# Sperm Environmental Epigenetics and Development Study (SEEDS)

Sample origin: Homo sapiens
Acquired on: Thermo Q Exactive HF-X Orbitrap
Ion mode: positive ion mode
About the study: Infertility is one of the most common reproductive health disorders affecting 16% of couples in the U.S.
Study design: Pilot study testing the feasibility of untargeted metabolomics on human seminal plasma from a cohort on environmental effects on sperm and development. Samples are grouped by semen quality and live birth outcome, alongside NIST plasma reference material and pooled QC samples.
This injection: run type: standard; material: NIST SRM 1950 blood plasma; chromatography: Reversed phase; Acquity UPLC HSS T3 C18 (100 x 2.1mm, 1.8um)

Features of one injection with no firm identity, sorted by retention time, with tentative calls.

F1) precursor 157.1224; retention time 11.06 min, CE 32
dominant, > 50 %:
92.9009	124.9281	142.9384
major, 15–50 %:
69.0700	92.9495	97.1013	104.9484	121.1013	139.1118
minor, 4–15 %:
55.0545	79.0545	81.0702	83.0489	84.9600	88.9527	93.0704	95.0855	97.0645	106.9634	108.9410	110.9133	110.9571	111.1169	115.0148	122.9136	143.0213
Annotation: Fragments: 139.1118 C9H15O+, 121.1013 C9H13+, 97.1013 C7H13+, 93.0704 C7H9+, 69.0700 C5H9+, 55.0545 C4H7+. C9H17O2+; most likely C9H16O2 as [M+H]+. No structure assigned. Some main peaks are unassigned, so the spectrum may be mixed. The spectrum may be mixed.

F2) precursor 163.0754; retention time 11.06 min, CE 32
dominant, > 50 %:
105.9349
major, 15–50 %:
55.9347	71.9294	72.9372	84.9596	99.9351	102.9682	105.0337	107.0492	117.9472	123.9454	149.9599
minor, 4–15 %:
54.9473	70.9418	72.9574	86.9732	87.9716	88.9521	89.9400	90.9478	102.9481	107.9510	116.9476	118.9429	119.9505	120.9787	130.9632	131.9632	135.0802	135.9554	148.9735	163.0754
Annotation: Reads as inorganic or metal-containing ion. This scan alone may not settle the call. (p = 0.78) The spectrum may be mixed.

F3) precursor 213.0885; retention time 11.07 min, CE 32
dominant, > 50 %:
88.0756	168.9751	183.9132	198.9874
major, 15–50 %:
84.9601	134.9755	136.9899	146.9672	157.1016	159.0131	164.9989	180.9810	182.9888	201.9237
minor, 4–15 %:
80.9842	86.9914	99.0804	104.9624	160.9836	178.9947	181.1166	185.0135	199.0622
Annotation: Low-mass fragments fit 157.1016 C12H13+, 99.0804 C6H11O+, 88.0756 C4H10NO+. The spectrum may be mixed.

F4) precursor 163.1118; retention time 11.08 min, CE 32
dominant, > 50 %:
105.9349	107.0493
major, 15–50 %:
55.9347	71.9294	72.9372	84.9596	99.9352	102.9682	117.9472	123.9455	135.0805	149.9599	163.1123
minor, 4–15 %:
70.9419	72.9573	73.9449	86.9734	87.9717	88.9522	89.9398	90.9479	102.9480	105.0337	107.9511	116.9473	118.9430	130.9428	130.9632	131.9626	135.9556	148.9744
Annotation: Reads as inorganic or metal-containing ion. (p = 0.80) The spectrum may be mixed.

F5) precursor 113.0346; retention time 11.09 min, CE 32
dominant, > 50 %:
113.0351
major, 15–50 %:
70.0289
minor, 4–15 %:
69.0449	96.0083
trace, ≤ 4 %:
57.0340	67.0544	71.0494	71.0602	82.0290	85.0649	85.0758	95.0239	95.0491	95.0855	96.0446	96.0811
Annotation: Assigned ions: 96.0083 C4H2NO2+, 70.0289 C3H4NO+, 69.0449 C3H5N2+. [M+H]+ of C4H4N2O2; best candidate, uncertain: Uracil, O=c1cc[nH]c(=O)[nH]1. (p = 0.64) The spectrum may be mixed.
Structure candidates for C4H4N2O2 [M+H]+, most likely first: Uracil, O=c1cc[nH]c(=O)[nH]1 0.64; not listed 0.36

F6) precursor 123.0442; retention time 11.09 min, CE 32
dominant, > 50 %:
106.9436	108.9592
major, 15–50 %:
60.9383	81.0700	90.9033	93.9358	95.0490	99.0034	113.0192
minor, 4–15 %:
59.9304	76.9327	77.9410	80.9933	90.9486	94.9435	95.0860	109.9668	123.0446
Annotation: Best ion formula, uncertain: C7H7O2+. The call may need more than this one scan. Some main peaks are unassigned, so the spectrum may be mixed. The spectrum may be mixed.

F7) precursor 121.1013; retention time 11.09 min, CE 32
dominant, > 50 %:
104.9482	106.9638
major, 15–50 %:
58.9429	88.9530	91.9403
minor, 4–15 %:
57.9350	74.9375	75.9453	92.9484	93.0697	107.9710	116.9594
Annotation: Best ion formula, uncertain: C9H13+. Possibly formed in the source. Some main peaks are unassigned, so the spectrum may be mixed. The spectrum may be mixed.

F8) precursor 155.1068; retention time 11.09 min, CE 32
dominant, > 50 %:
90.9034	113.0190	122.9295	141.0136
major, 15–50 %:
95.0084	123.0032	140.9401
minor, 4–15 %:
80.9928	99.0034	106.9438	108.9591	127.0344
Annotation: Composition C9H15O2+; not identified further. Possibly formed in the source. Some main peaks are unassigned, so the spectrum may be mixed. The spectrum may be mixed.
